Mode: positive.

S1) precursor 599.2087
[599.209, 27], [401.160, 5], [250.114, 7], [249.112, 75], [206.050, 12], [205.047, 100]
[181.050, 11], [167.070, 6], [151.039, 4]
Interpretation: Ion C29H36NaO12+, likely [M+Na]+ of C29H36O12; structure open. Confidence 0.72. Eluted at 2.4 min.
Peak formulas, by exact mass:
- m/z 599.209 precursor
- m/z 205.047 C9H10NaO4+
- m/z 181.050 C9H9O4+
- m/z 167.070 C9H11O3+
- m/z 151.039 C8H7O3+

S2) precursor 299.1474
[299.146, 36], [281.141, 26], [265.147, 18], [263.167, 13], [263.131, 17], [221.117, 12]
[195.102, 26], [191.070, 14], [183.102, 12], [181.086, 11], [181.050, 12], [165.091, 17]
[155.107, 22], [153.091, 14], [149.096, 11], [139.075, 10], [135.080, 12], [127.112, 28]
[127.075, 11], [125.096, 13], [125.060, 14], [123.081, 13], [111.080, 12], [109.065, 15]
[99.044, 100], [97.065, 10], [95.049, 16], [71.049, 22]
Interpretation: Ion C15H23O6+, likely [M+H]+ of C15H22O6; structure open. Confidence 0.74. Eluted at 2.3 min.
Peak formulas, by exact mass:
- m/z 299.146 precursor
- m/z 221.117 C13H17O3+ (loss of C2H6O3)
- m/z 195.102 C11H15O3+
- m/z 183.102 C10H15O3+
- m/z 181.086 C10H13O3+
- m/z 181.050 C9H9O4+
- m/z 165.091 C10H13O2+
- m/z 155.107 C9H15O2+
- m/z 149.096 C10H13O+
- m/z 139.075 C8H11O2+
- m/z 127.112 C8H15O+
- m/z 127.075 C7H11O2+
- m/z 125.060 C7H9O2+
- m/z 111.080 C7H11O+
- m/z 109.065 C7H9O+
- m/z 99.044 C5H7O2+
- m/z 97.065 C6H9O+
- m/z 95.049 C6H7O+
- m/z 71.049 C4H7O+

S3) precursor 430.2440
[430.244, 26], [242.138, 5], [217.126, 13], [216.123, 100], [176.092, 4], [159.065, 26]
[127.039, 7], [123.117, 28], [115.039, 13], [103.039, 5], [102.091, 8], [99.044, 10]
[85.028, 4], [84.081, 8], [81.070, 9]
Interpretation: Likely COC(=O)CCC(=O)OCCN1C(C)(C)CC(OC(=O)CCC(=O)OC)CC1(C)C (C21H35NO8, [M+H]+). Confidence 0.76. Eluted at 2.4 min.
Peak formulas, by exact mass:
- m/z 430.244 precursor
- m/z 242.138 C12H20NO4+
- m/z 216.123 C10H18NO4+
- m/z 176.092 C7H14NO4+
- m/z 159.065 C7H11O4+ from *CCOC(=O)CCC(=O)OC
- m/z 127.039 C6H7O3+
- m/z 123.117 C9H15+
- m/z 115.039 C5H7O3+ from *C(=O)CCC(=O)OC
- m/z 103.039 C4H7O3+
- m/z 102.091 C5H12NO+
- m/z 99.044 C5H7O2+
- m/z 85.028 C4H5O2+
- m/z 84.081 C5H10N+ tetrahydropyridinium (piperidine type)
- m/z 81.070 C6H9+
Chance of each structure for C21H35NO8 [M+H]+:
- 0.76 COC(=O)CCC(=O)OCCN1C(C)(C)CC(OC(=O)CCC(=O)OC)CC1(C)C
- 0.24 none of these

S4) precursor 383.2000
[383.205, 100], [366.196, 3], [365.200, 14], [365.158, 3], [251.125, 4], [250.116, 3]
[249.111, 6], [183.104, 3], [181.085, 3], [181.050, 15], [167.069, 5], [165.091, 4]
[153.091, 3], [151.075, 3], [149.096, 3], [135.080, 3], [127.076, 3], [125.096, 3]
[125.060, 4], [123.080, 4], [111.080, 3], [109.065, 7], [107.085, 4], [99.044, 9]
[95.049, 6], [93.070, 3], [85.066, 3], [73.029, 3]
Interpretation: Fragments with one fitting formula: 107.085 C8H11+, 93.070 C7H9+, 73.029 C3H5O2+. Eluted at 2.4 min.

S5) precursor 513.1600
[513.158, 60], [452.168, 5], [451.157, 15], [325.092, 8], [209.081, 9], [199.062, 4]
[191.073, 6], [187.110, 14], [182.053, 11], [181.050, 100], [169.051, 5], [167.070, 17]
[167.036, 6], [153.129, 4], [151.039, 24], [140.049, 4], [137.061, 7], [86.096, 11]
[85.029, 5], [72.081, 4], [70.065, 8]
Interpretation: Fragments with one fitting formula: 86.096 C5H12N+, 70.065 C4H8N+. Eluted at 2.3 min.

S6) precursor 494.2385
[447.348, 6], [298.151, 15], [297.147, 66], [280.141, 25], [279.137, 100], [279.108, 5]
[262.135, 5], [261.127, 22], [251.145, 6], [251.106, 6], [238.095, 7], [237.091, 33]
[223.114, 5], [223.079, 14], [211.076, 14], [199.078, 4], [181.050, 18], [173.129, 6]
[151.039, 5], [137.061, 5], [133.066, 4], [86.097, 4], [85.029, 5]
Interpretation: Ion C25H36NO9+, likely [M+NH4]+ of C25H32O9; structure open. Eluted at 2.4 min.

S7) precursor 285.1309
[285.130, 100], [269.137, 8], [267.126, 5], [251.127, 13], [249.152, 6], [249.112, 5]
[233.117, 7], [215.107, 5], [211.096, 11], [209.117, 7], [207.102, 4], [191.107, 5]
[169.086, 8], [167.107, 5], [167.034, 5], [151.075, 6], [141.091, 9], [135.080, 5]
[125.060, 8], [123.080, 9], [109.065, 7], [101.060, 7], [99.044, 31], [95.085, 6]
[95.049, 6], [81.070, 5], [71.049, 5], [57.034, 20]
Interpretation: Fragments with one fitting formula: 95.085 C7H11+, 81.070 C6H9+, 57.034 C3H5O+. Tentative formulas, best first: C14H21O6+, score 0.24. Eluted at 2.4 min.

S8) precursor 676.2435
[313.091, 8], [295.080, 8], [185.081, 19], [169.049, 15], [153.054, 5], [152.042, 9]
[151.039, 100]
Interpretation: Ion C29H42NO17+, likely [M+NH4]+ of C29H38O17; structure open. Class: Tannins. Confidence 0.89. Eluted at 2.3 min.
Peak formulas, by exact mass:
- m/z 313.091 C14H17O8+
- m/z 295.080 C14H15O7+
- m/z 185.081 C9H13O4+
- m/z 169.049 C8H9O4+
- m/z 153.054 C8H9O3+
- m/z 151.039 C8H7O3+

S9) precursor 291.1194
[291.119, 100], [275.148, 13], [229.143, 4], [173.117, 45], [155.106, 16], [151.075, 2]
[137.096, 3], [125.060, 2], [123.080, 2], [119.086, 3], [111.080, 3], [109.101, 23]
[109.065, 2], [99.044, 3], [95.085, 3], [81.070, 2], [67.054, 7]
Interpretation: Ion formula probably C11H19N2O7+. The call may need more than this one scan. Confidence 0.58. Eluted at 2.3 min.
Peak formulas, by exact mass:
- m/z 291.119 precursor
- m/z 173.117 C9H17O3+
- m/z 155.106 C9H15O2+
- m/z 151.075 C9H11O2+
- m/z 137.096 C9H13O+
- m/z 125.060 C7H9O2+
- m/z 119.086 C9H11+
- m/z 111.080 C7H11O+
- m/z 109.101 C8H13+
- m/z 109.065 C7H9O+
- m/z 99.044 C5H7O2+
- m/z 95.085 C7H11+
- m/z 81.070 C6H9+
- m/z 67.054 C5H7+
Chance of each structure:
- 0.13 Chrysopine, NC(=O)CCC1NCC2(OCC(O)C(O)C2O)OC1=O as [M+H]+
- 0.12 NC(=O)CCC(NCC(=O)C(O)C(O)C(O)CO)C(=O)O as [M+H-H2O]+
- 0.75 none of these

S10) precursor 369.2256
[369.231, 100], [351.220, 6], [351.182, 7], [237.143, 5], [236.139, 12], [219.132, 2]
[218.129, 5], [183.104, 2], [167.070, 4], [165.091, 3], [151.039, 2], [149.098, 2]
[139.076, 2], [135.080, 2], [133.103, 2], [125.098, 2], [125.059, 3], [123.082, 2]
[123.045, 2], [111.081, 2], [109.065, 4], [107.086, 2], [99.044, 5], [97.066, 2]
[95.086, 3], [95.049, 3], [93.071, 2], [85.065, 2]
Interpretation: Fragments with one fitting formula: 107.086 C8H11+, 95.086 C7H11+, 93.071 C7H9+. Eluted at 2.3 min.

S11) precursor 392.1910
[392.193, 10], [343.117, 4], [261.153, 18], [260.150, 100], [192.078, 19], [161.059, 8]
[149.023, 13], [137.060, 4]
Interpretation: Reads as magnesium adduct ion (MgC16H33N2O5Cl+). Confidence 0.54. Eluted at 2.4 min.

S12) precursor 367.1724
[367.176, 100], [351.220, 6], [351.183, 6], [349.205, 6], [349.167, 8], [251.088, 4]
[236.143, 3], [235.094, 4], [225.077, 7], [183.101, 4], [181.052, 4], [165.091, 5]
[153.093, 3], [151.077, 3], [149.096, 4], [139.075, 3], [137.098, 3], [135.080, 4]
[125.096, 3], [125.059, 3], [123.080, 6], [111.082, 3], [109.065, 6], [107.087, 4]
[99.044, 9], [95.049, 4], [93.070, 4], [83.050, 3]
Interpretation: Fragments with one fitting formula: 111.082 C7H11O+, 107.087 C8H11+, 93.070 C7H9+, 83.050 C5H7O+. Eluted at 2.4 min.

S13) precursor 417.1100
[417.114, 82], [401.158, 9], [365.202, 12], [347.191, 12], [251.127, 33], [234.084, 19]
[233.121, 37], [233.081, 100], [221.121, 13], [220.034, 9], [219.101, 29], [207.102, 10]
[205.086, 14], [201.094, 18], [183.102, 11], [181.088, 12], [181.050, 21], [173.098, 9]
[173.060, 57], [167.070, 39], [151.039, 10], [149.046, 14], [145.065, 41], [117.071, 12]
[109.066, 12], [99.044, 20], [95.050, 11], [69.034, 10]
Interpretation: Fragments with one fitting formula: 109.066 C7H9O+, 95.050 C6H7O+. Tentative formulas, best first: C20H21N2O6S+, score 0.12. Eluted at 2.4 min.

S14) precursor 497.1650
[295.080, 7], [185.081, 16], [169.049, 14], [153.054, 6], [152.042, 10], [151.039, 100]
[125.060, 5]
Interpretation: [M+H]+ of C23H28O12; a weak lead is COc1cc(C(=O)OCC2OC(Oc3cc(OC)c(OC)c(OC)c3)C(O)C(O)C2O)ccc1O or something close to it. Class: Tannins. Confidence 0.53. Eluted at 2.3 min.
Peak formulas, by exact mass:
- m/z 295.080 C14H15O7+
- m/z 185.081 C9H13O4+
- m/z 169.049 C8H9O4+
- m/z 153.054 C8H9O3+
- m/z 151.039 C8H7O3+
- m/z 125.060 C7H9O2+
Chance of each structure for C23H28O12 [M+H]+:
- 0.33 COc1cc(C(=O)OCC2OC(Oc3cc(OC)c(OC)c(OC)c3)C(O)C(O)C2O)ccc1O
- 0.67 none of these

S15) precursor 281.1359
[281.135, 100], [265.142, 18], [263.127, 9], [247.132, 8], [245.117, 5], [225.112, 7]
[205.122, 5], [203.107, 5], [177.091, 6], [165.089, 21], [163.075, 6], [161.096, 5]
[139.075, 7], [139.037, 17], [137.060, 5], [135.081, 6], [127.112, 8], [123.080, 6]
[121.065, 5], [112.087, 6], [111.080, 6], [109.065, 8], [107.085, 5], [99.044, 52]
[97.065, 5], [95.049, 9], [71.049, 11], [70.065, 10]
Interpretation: Losses from the precursor: H2O to 263.127. Fragments with one fitting formula: 107.085 C8H11+, 70.065 C4H8N+. Often a marker: 70.065 (proline immonium); isomers are possible. Eluted at 2.3 min.

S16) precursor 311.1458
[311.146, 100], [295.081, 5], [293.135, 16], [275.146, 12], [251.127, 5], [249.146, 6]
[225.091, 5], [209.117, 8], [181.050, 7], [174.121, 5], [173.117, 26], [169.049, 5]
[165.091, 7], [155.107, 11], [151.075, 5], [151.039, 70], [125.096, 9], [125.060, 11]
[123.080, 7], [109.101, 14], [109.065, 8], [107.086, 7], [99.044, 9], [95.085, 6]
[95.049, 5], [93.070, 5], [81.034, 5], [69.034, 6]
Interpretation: Ion C14H24NaO6+, likely [M+Na]+ of C14H24O6; structure open. Confidence 0.75. Eluted at 2.3 min.
Peak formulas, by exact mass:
- m/z 311.146 precursor
- m/z 293.135 C14H22NaO5+ (loss of H2O)
- m/z 249.146 C13H22NaO3+ (loss of CH2O3)
- m/z 209.117 C12H17O3+
- m/z 173.117 C9H17O3+
- m/z 169.049 C8H9O4+
- m/z 165.091 C10H13O2+
- m/z 155.107 C9H15O2+
- m/z 151.075 C9H11O2+
- m/z 151.039 C8H7O3+
- m/z 125.060 C7H9O2+
- m/z 109.101 C8H13+
- m/z 109.065 C7H9O+
- m/z 107.086 C8H11+
- m/z 99.044 C5H7O2+
- m/z 95.085 C7H11+
- m/z 95.049 C6H7O+
- m/z 93.070 C7H9+
- m/z 81.034 C5H5O+
- m/z 69.034 C4H5O+

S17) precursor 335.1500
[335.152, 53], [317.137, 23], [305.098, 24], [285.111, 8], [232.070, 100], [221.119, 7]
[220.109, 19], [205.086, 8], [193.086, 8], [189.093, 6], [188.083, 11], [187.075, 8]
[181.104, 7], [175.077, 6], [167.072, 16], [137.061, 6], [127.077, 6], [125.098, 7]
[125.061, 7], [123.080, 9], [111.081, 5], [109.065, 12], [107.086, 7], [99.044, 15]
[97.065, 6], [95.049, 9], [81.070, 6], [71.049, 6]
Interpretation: Ion formula probably C18H23O6+. The call may need more than this one scan. Eluted at 2.2 min.

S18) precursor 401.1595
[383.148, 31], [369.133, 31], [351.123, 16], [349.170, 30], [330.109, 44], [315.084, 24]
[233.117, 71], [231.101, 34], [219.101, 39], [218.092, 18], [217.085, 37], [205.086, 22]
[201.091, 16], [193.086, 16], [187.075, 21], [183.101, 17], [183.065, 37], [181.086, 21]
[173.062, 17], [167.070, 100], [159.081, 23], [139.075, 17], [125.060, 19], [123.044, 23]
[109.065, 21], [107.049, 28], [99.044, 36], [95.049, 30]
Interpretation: Losses from the precursor: H2O to 383.148, CH4O to 369.133. Tentative formulas, best first: C22H25O7+, score 0.89. If C22H25O7+: main product ions: 383.148 C22H23O6+, 369.133 C21H21O6+, 351.123 C21H19O5+, 315.084 C17H15O6+, 233.117 C14H17O3+, 231.101 C14H15O3+, 219.101 C13H15O3+, 217.085 C13H13O3+, 205.086 C12H13O3+, 201.091 C13H13O2+, 193.086 C11H13O3+, 187.075 C12H11O2+, 183.101 C10H15O3+, 183.065 C9H11O4+, 181.086 C10H13O3+, 167.070 C9H11O3+, 159.081 C11H11O+, 139.075 C8H11O2+, 125.060 C7H9O2+, 123.044 C7H7O2+, 109.065 C7H9O+, 107.049 C7H7O+, 99.044 C5H7O2+, 95.049 C6H7O+. Eluted at 2.4 min.

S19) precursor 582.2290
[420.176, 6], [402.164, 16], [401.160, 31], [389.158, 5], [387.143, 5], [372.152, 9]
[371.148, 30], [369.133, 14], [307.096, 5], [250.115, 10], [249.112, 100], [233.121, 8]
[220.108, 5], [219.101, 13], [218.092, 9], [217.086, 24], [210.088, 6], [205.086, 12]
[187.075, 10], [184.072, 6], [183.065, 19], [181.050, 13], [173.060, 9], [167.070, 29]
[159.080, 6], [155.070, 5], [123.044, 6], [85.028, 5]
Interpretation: Losses from the precursor: C6H12O6 to 402.164. Fragments with one fitting formula: 85.028 C4H5O2+. Eluted at 2.3 min.

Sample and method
Source: Homo sapiens
Acquired on: Q Exactive
Preparation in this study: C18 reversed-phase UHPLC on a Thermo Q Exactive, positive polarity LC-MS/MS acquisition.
Material: feces
Method: C18 RP-UHPLC, positive mode, Q Exactive
Title: ONR HumanStudy
Accession: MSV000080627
